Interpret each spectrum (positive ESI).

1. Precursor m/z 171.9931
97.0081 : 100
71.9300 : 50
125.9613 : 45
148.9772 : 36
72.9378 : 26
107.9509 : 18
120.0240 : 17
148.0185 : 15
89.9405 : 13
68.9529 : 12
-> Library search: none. No confident formula. RT 218 s.

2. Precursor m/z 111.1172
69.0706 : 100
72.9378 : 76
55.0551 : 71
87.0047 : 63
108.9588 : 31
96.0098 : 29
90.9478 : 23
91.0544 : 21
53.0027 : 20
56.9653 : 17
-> The ion is C8H15+. Much of the strong signal is not assigned to this ion. RT 219 s.

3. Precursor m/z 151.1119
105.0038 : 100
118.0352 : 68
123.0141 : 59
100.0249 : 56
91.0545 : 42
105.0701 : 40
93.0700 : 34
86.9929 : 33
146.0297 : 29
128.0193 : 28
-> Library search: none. No confident formula. Neutral losses: C2H6O to 105.0701. Low-mass fragments fit 105.0701 C8H9+, 93.0700 C7H9+, 91.0545 C7H7+. Commonly read as 91.0545 (benzyl or tropylium), though other structures fit. RT 235 s.

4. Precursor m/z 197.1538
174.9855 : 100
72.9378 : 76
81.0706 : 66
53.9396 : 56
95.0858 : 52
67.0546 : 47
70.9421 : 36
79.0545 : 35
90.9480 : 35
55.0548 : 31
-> The ion is C12H21O2+. Much of the strong signal is not assigned to this ion. RT 238 s.

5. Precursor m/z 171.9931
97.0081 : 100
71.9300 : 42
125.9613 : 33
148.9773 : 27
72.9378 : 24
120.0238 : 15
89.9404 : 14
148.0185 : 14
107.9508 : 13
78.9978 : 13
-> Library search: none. No confident formula. RT 240 s.

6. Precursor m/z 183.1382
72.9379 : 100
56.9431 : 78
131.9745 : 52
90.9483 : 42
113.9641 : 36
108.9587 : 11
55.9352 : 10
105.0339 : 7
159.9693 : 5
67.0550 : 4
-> Tentative composition C11H19O2+. This spectrum alone may not be enough to confirm it. Much of the strong signal is not assigned to this ion. RT 241 s.

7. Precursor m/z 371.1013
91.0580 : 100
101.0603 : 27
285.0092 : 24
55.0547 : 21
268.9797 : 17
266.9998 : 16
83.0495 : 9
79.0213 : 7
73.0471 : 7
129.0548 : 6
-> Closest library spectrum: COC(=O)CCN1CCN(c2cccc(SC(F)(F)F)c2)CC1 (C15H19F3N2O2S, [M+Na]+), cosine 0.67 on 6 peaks; too weak to name it. No confident formula. Low-mass fragments fit 129.0548 C6H9O3+, 101.0603 C5H9O2+, 83.0495 C5H7O+, 55.0547 C4H7+. RT 245 s.

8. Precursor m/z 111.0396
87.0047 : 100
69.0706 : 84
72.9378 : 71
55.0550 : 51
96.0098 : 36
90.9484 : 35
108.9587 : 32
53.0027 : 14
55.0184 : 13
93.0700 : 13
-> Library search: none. No confident formula. RT 264 s.

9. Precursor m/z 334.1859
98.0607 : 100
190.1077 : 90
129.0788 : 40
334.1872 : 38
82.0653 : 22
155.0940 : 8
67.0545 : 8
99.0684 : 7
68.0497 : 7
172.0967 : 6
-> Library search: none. Tentative formulas, best first: C15H28NO7+ (score 0.78, explains 73%). Under C15H28NO7+: assigned ions: 190.1077 C8H16NO4+, 172.0967 C8H14NO3+, 67.0545 C5H7+. RT 266 s.

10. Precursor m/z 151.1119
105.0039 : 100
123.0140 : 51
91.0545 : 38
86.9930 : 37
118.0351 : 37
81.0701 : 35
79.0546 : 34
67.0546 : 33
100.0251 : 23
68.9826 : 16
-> The ion is C10H15O+. Much of the strong signal is not assigned to this ion. RT 276 s.

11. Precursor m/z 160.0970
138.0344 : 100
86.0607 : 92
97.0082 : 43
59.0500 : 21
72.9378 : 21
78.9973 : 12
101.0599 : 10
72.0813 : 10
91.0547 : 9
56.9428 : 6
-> C7H14NO3+; most likely C7H13NO3 as [M+H]+. No structure assigned. Much of the strong signal is not assigned to this ion. RT 277 s.

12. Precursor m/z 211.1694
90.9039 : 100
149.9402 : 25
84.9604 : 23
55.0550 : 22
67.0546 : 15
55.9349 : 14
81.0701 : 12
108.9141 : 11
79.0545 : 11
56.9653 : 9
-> C13H23O2+; most likely C13H22O2 as [M+H]+. No structure assigned. Much of the strong signal is not assigned to this ion. RT 285 s.

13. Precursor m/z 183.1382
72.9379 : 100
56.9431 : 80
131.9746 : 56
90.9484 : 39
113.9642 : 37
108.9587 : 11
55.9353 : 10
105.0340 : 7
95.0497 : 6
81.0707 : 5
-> Tentative composition C11H19O2+. This spectrum alone may not be enough to confirm it. Much of the strong signal is not assigned to this ion. RT 288 s.

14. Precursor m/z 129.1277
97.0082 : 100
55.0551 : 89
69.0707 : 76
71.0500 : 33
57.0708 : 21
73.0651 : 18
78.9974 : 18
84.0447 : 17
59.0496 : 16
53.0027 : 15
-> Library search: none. No confident formula. Neutral losses: C4H8 to 73.0651. Low-mass fragments fit 73.0651 C4H9O+, 59.0496 C3H7O+. RT 288 s.

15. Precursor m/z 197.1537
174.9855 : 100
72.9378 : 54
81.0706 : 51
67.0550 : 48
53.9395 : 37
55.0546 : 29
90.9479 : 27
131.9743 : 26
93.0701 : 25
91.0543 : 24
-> The ion is C12H21O2+. (p = 0.99). RT 296 s.
Fragment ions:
- 93.0701: C7H9+
- 91.0543: C7H7+
- 81.0706: C6H9+
- 67.0550: C5H7+
- 55.0546: C4H7+

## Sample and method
Acquired on: Thermo-Fisher Q-Orbitrap MS/MS
Preparation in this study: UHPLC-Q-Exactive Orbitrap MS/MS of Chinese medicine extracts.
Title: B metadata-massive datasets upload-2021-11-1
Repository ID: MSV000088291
